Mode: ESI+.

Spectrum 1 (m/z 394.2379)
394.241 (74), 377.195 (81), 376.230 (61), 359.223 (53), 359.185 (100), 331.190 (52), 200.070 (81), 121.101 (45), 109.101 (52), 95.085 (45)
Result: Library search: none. No formula scored well. By mass alone: 109.101 C8H13+, 95.085 C7H11+. RT = 548 s

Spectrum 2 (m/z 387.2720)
387.271 (100, C19H40NaO6+ precursor), 369.244 (15), 159.117 (11, C12H15+), 133.101 (12, C10H13+), 121.101 (13), 119.086 (13, C9H11+), 109.101 (11, C8H13+), 107.086 (14, C8H11+), 95.086 (16, C7H11+), 81.070 (15, C6H9+)
Result: C19H40NaO6+; most likely C19H40O6 as [M+Na]+. No structure assigned. This ion alone may not settle the call. Estimated probability 0.83. RT = 603 s

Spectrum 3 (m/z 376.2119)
376.213 (100, C21H30NO5+ precursor), 359.150 (10), 358.204 (7), 358.168 (10), 358.130 (8), 341.139 (5), 209.117 (46, C12H17O3+ (loss of C9H13NO2)), 173.096 (17, C12H13O+), 161.096 (6, C11H13O+), 135.080 (66, C9H11O+)
Result: C21H30NO5+; most likely C21H26O5 as [M+NH4]+. No structure assigned. Likely class: Benzene and substituted derivatives. Estimated probability 0.73. RT = 340 s

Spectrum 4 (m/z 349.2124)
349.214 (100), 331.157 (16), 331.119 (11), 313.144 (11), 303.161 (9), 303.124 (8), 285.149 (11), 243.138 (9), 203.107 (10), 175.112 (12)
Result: Probably not a sample metabolite as such: calcium adduct ion, CaC13H33N4O4+. Estimated probability 0.56. RT = 307 s

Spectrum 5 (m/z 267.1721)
249.185 (6), 235.169 (6), 207.174 (5), 193.122 (16), 179.143 (6, C12H19O+ (loss of H9O3P)), 119.086 (5, C9H11+ (loss of C3H17O4P)), 109.101 (5, C8H13+ (loss of C4H15O4P)), 98.984 (100, H4O4P+ (loss of C12H24)), 95.086 (7, C7H11+ (loss of C5H17O4P)), 81.070 (7, C6H9+ (loss of C6H19O4P))
Result: [M+H]+ of C12H27O4P; best candidate, uncertain: Tributyl phosphate, CCCCOP(=O)(OCCCC)OCCCC. Likely class: Organic phosphoric acids and derivatives. Estimated probability 0.57. RT = 613 s.
Candidates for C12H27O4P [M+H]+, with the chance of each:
Tributyl phosphate, CCCCOP(=O)(OCCCC)OCCCC: 0.57
Triisobutyl phosphate, CC(C)COP(=O)(OCC(C)C)OCC(C)C: 0.06
other: 0.37

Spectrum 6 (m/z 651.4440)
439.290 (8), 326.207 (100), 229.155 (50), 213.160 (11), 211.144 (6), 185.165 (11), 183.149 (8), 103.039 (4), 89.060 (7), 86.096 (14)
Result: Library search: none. No formula scored well. By mass alone: 89.060 C4H9O2+, 86.096 C5H12N+. RT = 363 s

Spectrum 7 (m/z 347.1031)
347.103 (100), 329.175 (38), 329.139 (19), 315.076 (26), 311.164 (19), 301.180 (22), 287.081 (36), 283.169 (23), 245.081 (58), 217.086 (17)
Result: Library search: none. No formula scored well. Precursor loses CH4O to 315.076, C2H4O2 to 287.081. RT = 421 s

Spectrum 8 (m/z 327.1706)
327.170 (77, C19H23N2O3+ precursor), 267.138 (8, C18H19O2+ (loss of CH4N2O)), 265.155 (17), 180.138 (11, C11H18NO+ (loss of C8H5NO2)), 135.080 (100, C9H11O+ (loss of C10H12N2O2)), 121.065 (7, C8H9O+), 107.085 (7, C8H11+), 107.049 (11, C7H7O+), 99.055 (11, C4H7N2O+), 95.085 (7, C7H11+)
Result: C19H23N2O3+; most likely C19H22N2O3 as [M+H]+. No structure assigned. Estimated probability 0.90. RT = 401 s

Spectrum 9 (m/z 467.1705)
467.170 (38, C26H27O8+ precursor), 449.151 (24), 432.213 (24), 285.112 (18, C17H17O4+ (loss of C9H10O4)), 255.102 (28, C16H15O3+), 179.034 (21, C9H7O4+), 165.055 (100, C9H9O3+), 149.096 (19, C10H13O+), 107.086 (19, C8H11+), 95.086 (19, C7H11+)
Result: Composition C26H27O8+; not identified further. This scan alone may not settle the call. Estimated probability 0.95. RT = 449 s

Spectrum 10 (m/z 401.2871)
401.286 (100, C18H37N6O4+ precursor), 384.260 (10, C18H34N5O4+ (loss of NH3)), 357.201 (16), 288.203 (20, C12H26N5O3+ (loss of C6H11NO)), 271.176 (13, C12H23N4O3+ (loss of C6H14N2O)), 225.171 (24, C11H21N4O+ (loss of C7H16N2O3)), 183.149 (9, C10H19N2O+), 157.109 (10, C6H13N4O+), 112.087 (12, C5H10N3+), 86.097 (9, C5H12N+)
Result: Likely isoleucylleucylarginine, CCC(C)C(N)C(=O)NC(CC(C)C)C(=O)NC(CCCN=C(N)N)C(=O)O or a close isomer (C18H36N6O4, [M+H]+). Likely class: Polypeptides. Estimated probability 0.82. RT = 232 s

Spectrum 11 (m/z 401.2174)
383.189 (19), 383.141 (13), 355.191 (12), 337.180 (12), 199.096 (46, C10H15O4+), 197.117 (100, C11H17O3+), 109.101 (13, C8H13+), 107.086 (12, C8H11+), 99.044 (44, C5H7O2+), 95.049 (16, C6H7O+)
Result: Tentative composition C20H33O8+. Estimated probability 0.60. RT = 414 s

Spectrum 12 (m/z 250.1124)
250.112 (57, C11H16N5S+ precursor), 232.142 (2), 232.099 (2), 218.118 (3), 215.070 (4), 194.049 (17, C7H8N5S+ (loss of C4H8)), 182.049 (100, C6H8N5S+ (loss of C5H8)), 165.023 (2), 135.080 (3), 134.046 (4, C5H4N5+ (loss of C6H12S))
Result: [M+H]+ of C11H15N5S; best candidate, uncertain: N-(3-methylbut-2-enyl)-2-methylsulfanyl-7H-purin-6-amine, CSc1nc(NCC=C(C)C)c2[nH]cnc2n1. Estimated probability 0.60. RT = 434 s.
Candidates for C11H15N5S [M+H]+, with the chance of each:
N-(3-methylbut-2-enyl)-2-methylsulfanyl-7H-purin-6-amine, CSc1nc(NCC=C(C)C)c2[nH]cnc2n1: 0.60
other: 0.40

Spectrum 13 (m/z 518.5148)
483.478 (47, C31H63O3+ (loss of H2O + NH3)), 419.422 (11), 121.086 (79), 111.117 (20, C8H15+), 103.075 (40, C5H11O2+), 97.101 (31, C7H13+), 95.085 (19, C7H11+), 89.060 (100), 83.086 (23, C6H11+), 81.070 (13, C6H9+)
Result: Tentative composition C31H68NO4+. This ion alone may not settle the call. Estimated probability 0.67. RT = 737 s

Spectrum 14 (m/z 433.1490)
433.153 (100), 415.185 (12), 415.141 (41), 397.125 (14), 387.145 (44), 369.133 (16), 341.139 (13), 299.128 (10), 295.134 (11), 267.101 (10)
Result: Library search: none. No formula scored well. Precursor loses CH2O2 + H2O to 369.133. RT = 256 s

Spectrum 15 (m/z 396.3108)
378.282 (15), 267.159 (51, C15H23O4+ (loss of C8H19N)), 201.164 (27, C15H21+ (loss of C8H21NO4)), 151.075 (11, C9H11O2+), 119.086 (10, C9H11+), 117.054 (100, C5H9O3+), 109.101 (15, C8H13+), 107.086 (12, C8H11+), 95.086 (14, C7H11+), 81.070 (14, C6H9+)
Result: C23H42NO4+; most likely C23H38O4 as [M+NH4]+. No structure assigned. Estimated probability 0.72. RT = 676 s

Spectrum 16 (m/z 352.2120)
335.222 (35), 335.185 (46, C19H27O5+ (loss of NH3)), 317.211 (34), 317.175 (46, C19H25O4+ (loss of H2O + NH3)), 299.200 (94), 281.190 (49), 271.206 (45), 269.190 (100), 253.195 (47), 159.117 (39, C12H15+ (loss of C7H15NO5))
Result: C19H30NO5+; most likely C19H26O5 as [M+NH4]+. No structure assigned. Estimated probability 0.98. RT = 465 s

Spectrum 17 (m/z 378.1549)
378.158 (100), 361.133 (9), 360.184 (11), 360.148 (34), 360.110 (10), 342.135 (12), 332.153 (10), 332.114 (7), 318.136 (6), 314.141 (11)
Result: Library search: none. No formula scored well. Precursor loses C2H6O to 332.114. RT = 238 s

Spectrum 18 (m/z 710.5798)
647.421 (31), 591.360 (9), 535.299 (11), 467.386 (9, C27H51N2O4+), 449.374 (21, C27H49N2O3+), 421.378 (18, C26H49N2O2+), 245.186 (47, C12H25N2O3+), 227.176 (8, C12H23N2O2+), 199.180 (12, C11H23N2O+), 86.097 (100, C5H12N+)
Result: Tentative composition C39H76N5O6+. Estimated probability 0.62. RT = 737 s.
Candidates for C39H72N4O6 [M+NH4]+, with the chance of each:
CCCCCCCCCCCCC1CC(=O)NC(CC(C)C)C(=O)NC(CC(C)C)C(=O)NC(CC(C)C)C(=O)NC(CC(C)C)C(=O)O1 (in silico): 0.10
other: 0.90

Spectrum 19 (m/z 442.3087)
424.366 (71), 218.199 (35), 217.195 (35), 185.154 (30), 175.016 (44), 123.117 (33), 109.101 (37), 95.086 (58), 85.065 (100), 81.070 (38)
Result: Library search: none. No formula scored well. By mass alone: 123.117 C9H15+, 109.101 C8H13+, 95.086 C7H11+, 85.065 C5H9O+, 81.070 C6H9+. RT = 696 s

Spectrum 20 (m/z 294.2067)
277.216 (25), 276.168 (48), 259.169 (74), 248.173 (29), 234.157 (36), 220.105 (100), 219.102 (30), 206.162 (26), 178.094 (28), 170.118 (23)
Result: Tentative composition C17H28NO3+. Some main peaks are unassigned, so the spectrum may be mixed. RT = 609 s

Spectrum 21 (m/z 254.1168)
254.117 (60, C11H17ClN5+ precursor), 237.149 (6), 219.137 (2), 195.043 (3), 170.048 (100, C7H9ClN3+ (loss of C4H8N2)), 153.021 (9, C7H6ClN2+ (loss of C4H11N3)), 128.026 (3), 102.103 (28, C4H12N3+ (loss of C7H5ClN2)), 95.085 (2), 81.070 (2)
Result: [M+H]+ of C11H16ClN5; best candidate, uncertain: Proguanil, CC(C)NC(=N)NC(N)=Nc1ccc(Cl)cc1. Estimated probability 0.69. RT = 369 s.
Candidates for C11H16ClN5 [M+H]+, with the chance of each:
Proguanil, CC(C)NC(=N)NC(N)=Nc1ccc(Cl)cc1: 0.69
other: 0.31

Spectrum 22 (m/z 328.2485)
293.212 (64, C18H29O3+ (loss of H2O + NH3)), 287.162 (84), 282.243 (51, C17H32NO2+ (loss of CH2O2)), 275.201 (58, C18H27O2+ (loss of 2 H2O + NH3)), 135.080 (56, C9H11O+ (loss of C9H23NO3)), 132.102 (48, C6H14NO2+ (loss of C12H20O2)), 125.096 (54, C8H13O+), 95.086 (100, C7H11+), 86.097 (76, C5H12N+), 81.070 (71, C6H9+)
Result: C18H34NO4+; most likely C18H33NO4 as [M+H]+. No structure assigned. Likely class: Carboxylic acids and derivatives. Estimated probability 0.84. RT = 600 s

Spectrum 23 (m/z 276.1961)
276.197 (100, C17H26NO2+ precursor), 258.193 (3), 235.169 (4, C15H23O2+ (loss of C2H3N)), 234.185 (4, C15H24NO+ (loss of C2H2O)), 192.138 (6, C12H18NO+ (loss of C5H8O)), 192.101 (5, C11H14NO2+ (loss of C6H12)), 166.086 (6, C9H12NO2+ (loss of C8H14)), 152.070 (3, C8H10NO2+ (loss of C9H16)), 138.055 (11, C7H8NO2+ (loss of C10H18)), 124.039 (22, C6H6NO2+ (loss of C11H20))
Result: C17H26NO2+; most likely C17H25NO2 as [M+H]+. No structure assigned. Estimated probability 0.84. RT = 615 s

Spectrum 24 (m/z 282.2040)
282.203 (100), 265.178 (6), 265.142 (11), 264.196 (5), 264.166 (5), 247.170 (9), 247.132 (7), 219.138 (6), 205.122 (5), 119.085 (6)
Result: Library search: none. No formula scored well. Precursor loses NH3 to 265.178. RT = 516 s

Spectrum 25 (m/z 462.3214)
462.322 (100, C27H44NO5+ precursor), 445.139 (6), 444.165 (11), 427.183 (6), 202.180 (4, C11H24NO2+), 145.101 (5, C11H13+), 133.101 (4, C10H13+), 123.081 (4, C8H11O+), 121.065 (4, C8H9O+), 109.065 (7, C7H9O+)
Result: Tentative composition C27H44NO5+. Estimated probability 0.82. RT = 319 s

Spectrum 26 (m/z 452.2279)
435.206 (50), 435.155 (76), 417.193 (82), 417.153 (100), 399.185 (55), 399.142 (40), 389.156 (56), 371.186 (48, C22H27O5+ (loss of CH7NO3)), 371.148 (46, C21H23O6+ (loss of C2H11NO2)), 353.175 (41, C22H25O4+ (loss of CH9NO4))
Result: C23H34NO8+; most likely C23H30O8 as [M+NH4]+. No structure assigned. Estimated probability 0.94. RT = 358 s

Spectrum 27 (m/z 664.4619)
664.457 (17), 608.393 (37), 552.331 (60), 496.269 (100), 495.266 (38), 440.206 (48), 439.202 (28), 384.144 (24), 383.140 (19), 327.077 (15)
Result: Tentative composition C32H67NNaO11+. This ion alone may not settle the call. RT = 663 s

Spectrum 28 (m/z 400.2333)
383.208 (63, C20H31O7+ (loss of NH3)), 365.198 (49), 199.096 (100, C10H15O4+), 191.143 (16, C13H19O+), 181.086 (20, C10H13O3+), 179.107 (51, C11H15O2+), 123.080 (15, C8H11O+), 112.051 (19), 111.044 (19, C6H7O2+), 95.049 (22, C6H7O+)
Result: Tentative composition C20H34NO7+. Estimated probability 0.84. RT = 475 s

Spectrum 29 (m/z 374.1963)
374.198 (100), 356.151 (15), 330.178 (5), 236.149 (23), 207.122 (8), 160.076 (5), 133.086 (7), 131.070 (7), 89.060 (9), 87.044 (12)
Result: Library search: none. No formula scored well. By mass alone: 133.086 C6H13O3+, 131.070 C6H11O3+, 89.060 C4H9O2+, 87.044 C4H7O2+. RT = 211 s

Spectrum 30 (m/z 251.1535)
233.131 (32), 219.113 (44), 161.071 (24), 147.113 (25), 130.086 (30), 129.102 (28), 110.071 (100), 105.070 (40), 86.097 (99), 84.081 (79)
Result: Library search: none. No formula scored well. By mass alone: 147.113 C6H15N2O2+, 130.086 C6H12NO2+, 129.102 C6H13N2O+, 105.070 C8H9+, 86.097 C5H12N+, 84.081 C5H10N+. RT = 219 s

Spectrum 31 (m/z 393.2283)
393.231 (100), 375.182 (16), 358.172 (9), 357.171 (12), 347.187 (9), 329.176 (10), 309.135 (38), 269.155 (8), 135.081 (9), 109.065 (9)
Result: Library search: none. No formula scored well. Precursor loses C2H6O to 347.187. By mass alone: 135.081 C9H11O+, 109.065 C7H9O+. RT = 406 s

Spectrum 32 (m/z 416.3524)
416.352 (100, C27H46NO2+ precursor), 399.226 (10), 399.171 (9), 398.340 (9), 381.212 (8), 381.164 (11), 353.175 (6), 255.211 (7, C19H27+ (loss of C8H19NO2)), 119.085 (7, C9H11+), 107.085 (6, C8H11+)
Result: Composition C27H46NO2+; not identified further. Estimated probability 0.98. RT = 526 s

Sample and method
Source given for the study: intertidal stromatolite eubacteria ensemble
Mass spectrometer: Q Exactive
Material: pool water (dissolved organic matter)
Setting: stromatolite barrage pool
Site: S4
Method: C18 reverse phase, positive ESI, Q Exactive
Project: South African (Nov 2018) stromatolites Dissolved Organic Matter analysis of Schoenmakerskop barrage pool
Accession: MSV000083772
